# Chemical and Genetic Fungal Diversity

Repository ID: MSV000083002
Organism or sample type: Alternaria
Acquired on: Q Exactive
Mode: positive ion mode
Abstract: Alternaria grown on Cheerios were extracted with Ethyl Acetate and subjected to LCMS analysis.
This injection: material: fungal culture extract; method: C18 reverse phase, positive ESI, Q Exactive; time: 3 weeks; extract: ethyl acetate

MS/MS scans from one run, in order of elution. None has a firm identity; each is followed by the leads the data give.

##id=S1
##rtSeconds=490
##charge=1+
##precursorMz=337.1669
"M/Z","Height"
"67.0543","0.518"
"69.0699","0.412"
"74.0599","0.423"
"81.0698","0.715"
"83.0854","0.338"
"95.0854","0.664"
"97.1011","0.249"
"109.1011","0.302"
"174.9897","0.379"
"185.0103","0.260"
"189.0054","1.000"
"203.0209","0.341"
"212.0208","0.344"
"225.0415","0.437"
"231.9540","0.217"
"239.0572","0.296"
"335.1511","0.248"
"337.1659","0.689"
Reads as metal adduct ion.

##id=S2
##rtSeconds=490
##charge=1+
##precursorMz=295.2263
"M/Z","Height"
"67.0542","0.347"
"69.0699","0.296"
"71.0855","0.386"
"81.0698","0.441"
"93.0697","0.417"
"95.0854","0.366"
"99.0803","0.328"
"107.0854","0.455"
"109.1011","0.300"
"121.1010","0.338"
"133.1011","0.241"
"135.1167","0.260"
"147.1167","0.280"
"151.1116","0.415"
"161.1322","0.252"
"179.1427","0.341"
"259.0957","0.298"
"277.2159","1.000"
Likely formula C18H30O3 ([M+H]+, ion C18H31O3+). Likely class: Fatty Acyls.
Assigned peaks: m/z 67.0542 C5H7+ | m/z 69.0699 C5H9+ | m/z 71.0855 C5H11+ | m/z 81.0698 C6H9+ | m/z 93.0697 C7H9+ | m/z 95.0854 C7H11+ | m/z 99.0803 C6H11O+ | m/z 107.0854 C8H11+ | m/z 109.1011 C8H13+ | m/z 133.1011 C10H13+ | m/z 135.1167 C10H15+ | m/z 147.1167 C11H15+ | m/z 151.1116 C10H15O+ | m/z 161.1322 C12H17+ | m/z 179.1427 C12H19O+ | m/z 277.2159 C18H29O2+

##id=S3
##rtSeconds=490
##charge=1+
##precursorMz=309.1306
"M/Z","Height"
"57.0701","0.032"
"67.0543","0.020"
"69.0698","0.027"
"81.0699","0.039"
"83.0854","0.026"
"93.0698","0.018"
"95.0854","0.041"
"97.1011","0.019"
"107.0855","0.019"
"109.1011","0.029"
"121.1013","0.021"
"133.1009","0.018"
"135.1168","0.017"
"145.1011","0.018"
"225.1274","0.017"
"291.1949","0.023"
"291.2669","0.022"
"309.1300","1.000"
Tentative composition C14H22NaO6+.
Assigned peaks: m/z 57.0701 C4H9+ | m/z 67.0543 C5H7+ | m/z 69.0698 C5H9+ | m/z 81.0699 C6H9+ | m/z 83.0854 C6H11+ | m/z 93.0698 C7H9+ | m/z 95.0854 C7H11+ | m/z 97.1011 C7H13+ | m/z 107.0855 C8H11+ | m/z 109.1011 C8H13+ | m/z 133.1009 C10H13+ | m/z 135.1168 C10H15+ | m/z 145.1011 C11H13+ | m/z 309.1300 precursor

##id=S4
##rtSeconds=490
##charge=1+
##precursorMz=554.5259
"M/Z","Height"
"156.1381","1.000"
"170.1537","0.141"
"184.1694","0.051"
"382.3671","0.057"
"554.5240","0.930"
Ranked ion formulas (unconfirmed): C33H68N3O3+ (score 0.64, explains 87%). Top candidate: [M+H]+ of C33H67N3O3. Assuming C33H68N3O3+: fragment formulas: 382.3671 C24H48NO2+, 184.1694 C11H22NO+, 170.1537 C10H20NO+, 156.1381 C9H18NO+.

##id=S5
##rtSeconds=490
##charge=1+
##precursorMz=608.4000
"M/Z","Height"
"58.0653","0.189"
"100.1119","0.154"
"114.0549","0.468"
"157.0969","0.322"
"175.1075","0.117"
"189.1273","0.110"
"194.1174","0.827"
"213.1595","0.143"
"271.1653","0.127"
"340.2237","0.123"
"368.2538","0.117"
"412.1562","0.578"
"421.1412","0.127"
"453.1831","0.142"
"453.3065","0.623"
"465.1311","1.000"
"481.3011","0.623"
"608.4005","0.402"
Likely formula C31H53N5O7 ([M+H]+, ion C31H54N5O7+). Likely class: Peptidomimetics.
Assigned peaks: m/z 58.0653 C3H8N+ | m/z 100.1119 C6H14N+ | m/z 114.0549 C5H8NO2+ | m/z 157.0969 C7H13N2O2+ | m/z 175.1075 C7H15N2O3+ | m/z 189.1273 C13H17O+ | m/z 194.1174 C11H16NO2+ | m/z 213.1595 C11H21N2O2+ | m/z 271.1653 C13H23N2O4+ | m/z 368.2538 C19H34N3O4+ | m/z 453.3065 C23H41N4O5+ | m/z 481.3011 C24H41N4O6+ | m/z 608.4005 precursor
Candidates for C31H53N5O7 [M+H]+, with the chance of each: CCC(C)C1NC(=O)C2CCCN2C(=O)C(C(C)CC)OC(=O)CCNC(=O)C(C)N(C)C(=O)C(C(C)CC)N(C)C1=O (0.10) | CCC(C)C1N=C(O)C2CCCN2C(=O)C(CC(C)C)OC(=O)CCN=C(O)C(C)N(C)C(=O)C(C(C)CC)N(C)C1=O (0.05) | none of these (0.85)

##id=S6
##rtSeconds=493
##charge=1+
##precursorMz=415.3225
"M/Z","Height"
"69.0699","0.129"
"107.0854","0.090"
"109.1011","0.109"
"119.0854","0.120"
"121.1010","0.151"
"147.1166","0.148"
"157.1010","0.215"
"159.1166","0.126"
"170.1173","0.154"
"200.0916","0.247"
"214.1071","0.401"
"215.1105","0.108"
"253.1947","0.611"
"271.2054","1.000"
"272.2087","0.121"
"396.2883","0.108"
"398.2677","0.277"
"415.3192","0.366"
Low-mass fragments fit 170.1173 C9H16NO2+, 159.1166 C12H15+, 157.1010 C12H13+, 147.1166 C11H15+, 119.0854 C9H11+, 109.1011 C8H13+, 107.0854 C8H11+, 69.0699 C5H9+.

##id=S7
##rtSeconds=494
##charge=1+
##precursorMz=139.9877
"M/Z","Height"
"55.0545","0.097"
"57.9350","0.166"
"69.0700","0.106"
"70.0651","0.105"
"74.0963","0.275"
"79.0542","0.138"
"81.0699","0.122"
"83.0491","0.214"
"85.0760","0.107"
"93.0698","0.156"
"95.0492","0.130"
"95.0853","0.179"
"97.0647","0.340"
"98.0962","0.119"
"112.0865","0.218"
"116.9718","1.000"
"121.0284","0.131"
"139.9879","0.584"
Not annotated.

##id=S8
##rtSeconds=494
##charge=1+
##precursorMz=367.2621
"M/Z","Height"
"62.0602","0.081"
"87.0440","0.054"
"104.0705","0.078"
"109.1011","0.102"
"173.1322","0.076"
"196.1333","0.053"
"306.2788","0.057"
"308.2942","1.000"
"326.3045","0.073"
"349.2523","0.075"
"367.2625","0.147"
Tentative composition C25H35O2+. Some main peaks are unassigned, so the spectrum may be mixed.

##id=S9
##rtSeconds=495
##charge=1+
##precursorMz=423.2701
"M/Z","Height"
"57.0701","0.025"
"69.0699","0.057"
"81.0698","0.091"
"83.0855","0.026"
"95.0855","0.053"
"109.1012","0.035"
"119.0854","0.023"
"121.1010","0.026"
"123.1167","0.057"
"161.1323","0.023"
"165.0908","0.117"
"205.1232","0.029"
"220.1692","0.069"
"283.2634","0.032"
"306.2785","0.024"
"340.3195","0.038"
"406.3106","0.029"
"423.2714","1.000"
Low-mass fragments fit 161.1323 C12H17+, 123.1167 C9H15+, 119.0854 C9H11+, 109.1012 C8H13+, 95.0855 C7H11+, 83.0855 C6H11+, 81.0698 C6H9+, 69.0699 C5H9+, 57.0701 C4H9+.

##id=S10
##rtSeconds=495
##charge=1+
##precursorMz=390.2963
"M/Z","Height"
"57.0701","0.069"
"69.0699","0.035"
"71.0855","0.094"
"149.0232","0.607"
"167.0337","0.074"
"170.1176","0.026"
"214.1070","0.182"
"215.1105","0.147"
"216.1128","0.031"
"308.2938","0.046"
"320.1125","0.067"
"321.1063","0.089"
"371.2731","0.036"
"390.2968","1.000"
Tentative composition C22H41NNaO3+.

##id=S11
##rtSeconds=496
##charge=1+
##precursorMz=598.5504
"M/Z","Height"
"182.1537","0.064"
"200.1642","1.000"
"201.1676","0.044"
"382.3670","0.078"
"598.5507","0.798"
Tentative composition C35H72N3O4+.
Assigned peaks: m/z 182.1537 C11H20NO+ | m/z 200.1642 C11H22NO2+ | m/z 382.3670 C24H48NO2+ | m/z 598.5507 precursor

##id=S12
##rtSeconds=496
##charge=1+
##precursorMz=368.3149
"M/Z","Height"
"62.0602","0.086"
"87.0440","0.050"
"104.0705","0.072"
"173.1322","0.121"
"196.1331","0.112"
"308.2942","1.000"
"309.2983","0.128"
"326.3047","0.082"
[M+H]+ of C22H41NO3; a weak lead is 2-[[(Z)-octadec-9-enoyl]amino]ethyl acetate, CCCCCCCCC=CCCCCCCCC(=O)NCCOC(C)=O or something close to it. Likely class: Fatty Acyls.
Assigned peaks: m/z 62.0602 C2H8NO+ | m/z 87.0440 C4H7O2+ | m/z 104.0705 C4H10NO2+ | m/z 173.1322 C13H17+ | m/z 196.1331 C11H18NO2+ | m/z 308.2942 C20H38NO+ | m/z 326.3047 C20H40NO2+
Candidates for C22H41NO3 [M+H]+, with the chance of each: 2-[[(Z)-octadec-9-enoyl]amino]ethyl acetate, CCCCCCCCC=CCCCCCCCC(=O)NCCOC(C)=O (0.61) | none of these (0.39)

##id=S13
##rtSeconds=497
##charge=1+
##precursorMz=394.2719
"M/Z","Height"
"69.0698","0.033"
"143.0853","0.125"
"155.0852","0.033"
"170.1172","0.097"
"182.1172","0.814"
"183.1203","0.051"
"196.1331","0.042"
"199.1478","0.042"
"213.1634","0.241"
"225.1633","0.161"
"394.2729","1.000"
Tentative composition C26H36NO2+.
Assigned peaks: m/z 69.0698 C5H9+ | m/z 143.0853 C11H11+ | m/z 155.0852 C12H11+ | m/z 170.1172 C9H16NO2+ | m/z 182.1172 C10H16NO2+ | m/z 196.1331 C11H18NO2+ | m/z 199.1478 C15H19+ | m/z 213.1634 C16H21+ | m/z 225.1633 C17H21+ | m/z 394.2729 precursor

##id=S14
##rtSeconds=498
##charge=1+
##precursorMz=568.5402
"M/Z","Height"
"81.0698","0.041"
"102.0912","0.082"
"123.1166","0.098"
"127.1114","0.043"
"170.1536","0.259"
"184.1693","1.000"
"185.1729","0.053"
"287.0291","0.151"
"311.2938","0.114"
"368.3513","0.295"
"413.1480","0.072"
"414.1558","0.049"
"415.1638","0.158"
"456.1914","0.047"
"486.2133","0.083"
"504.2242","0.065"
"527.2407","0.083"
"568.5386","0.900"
Ranked ion formulas (unconfirmed): C34H70N3O3+ (score 0.92, explains 52%). Top candidate: [M+H]+ of C34H69N3O3. Assuming C34H70N3O3+: fragment formulas: 368.3513 C23H46NO2+, 311.2938 C20H39O2+, 184.1693 C11H22NO+, 170.1536 C10H20NO+, 127.1114 C8H15O+, 123.1166 C9H15+, 102.0912 C5H12NO+, 81.0698 C6H9+.

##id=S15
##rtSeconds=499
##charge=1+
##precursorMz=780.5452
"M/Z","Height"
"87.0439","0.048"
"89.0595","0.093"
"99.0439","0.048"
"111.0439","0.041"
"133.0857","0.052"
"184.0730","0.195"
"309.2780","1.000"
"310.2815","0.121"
Likely formula C40H74O13 ([M+NH4]+, ion C40H78NO13+). A better scan would help confirm this.
Assigned peaks: m/z 87.0439 C4H7O2+ | m/z 89.0595 C4H9O2+ | m/z 99.0439 C5H7O2+ | m/z 111.0439 C6H7O2+ | m/z 133.0857 C6H13O3+ | m/z 184.0730 C9H12O4+• | m/z 309.2780 C20H37O2+
